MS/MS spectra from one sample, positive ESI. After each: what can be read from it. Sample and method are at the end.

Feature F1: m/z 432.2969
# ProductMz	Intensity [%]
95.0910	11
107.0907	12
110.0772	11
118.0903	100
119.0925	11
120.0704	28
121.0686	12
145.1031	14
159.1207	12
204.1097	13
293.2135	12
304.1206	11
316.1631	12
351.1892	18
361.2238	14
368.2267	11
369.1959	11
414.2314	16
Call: No annotation. Observed at 271 s.

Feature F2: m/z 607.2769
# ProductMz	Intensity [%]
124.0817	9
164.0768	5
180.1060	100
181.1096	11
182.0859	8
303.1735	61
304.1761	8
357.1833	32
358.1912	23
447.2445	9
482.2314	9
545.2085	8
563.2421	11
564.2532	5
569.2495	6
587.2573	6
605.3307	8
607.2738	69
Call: Tentative composition C31H43O12+. This spectrum alone may not be enough to confirm it. Some main peaks are unassigned, so the spectrum may be mixed. Observed at 280 s.

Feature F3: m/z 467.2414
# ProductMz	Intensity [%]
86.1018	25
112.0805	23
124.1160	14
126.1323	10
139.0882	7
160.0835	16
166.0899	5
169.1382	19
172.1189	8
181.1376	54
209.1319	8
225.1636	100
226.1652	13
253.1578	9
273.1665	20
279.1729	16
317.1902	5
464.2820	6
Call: Tentative composition C23H35N2O8+. This spectrum alone may not be enough to confirm it. Observed at 292 s.

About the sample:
Organism: Mus musculus
Instrument: impact
Method: LC-MS C18 positive ESI, maXis Impact
Extract: 50% methanol
Health: healthy
Treatment: uninfected control
Material: feces
Infection phase: pre
Latitude and longitude as deposited: 32.84 N, 117.26 W
Time: day 0 post-infection
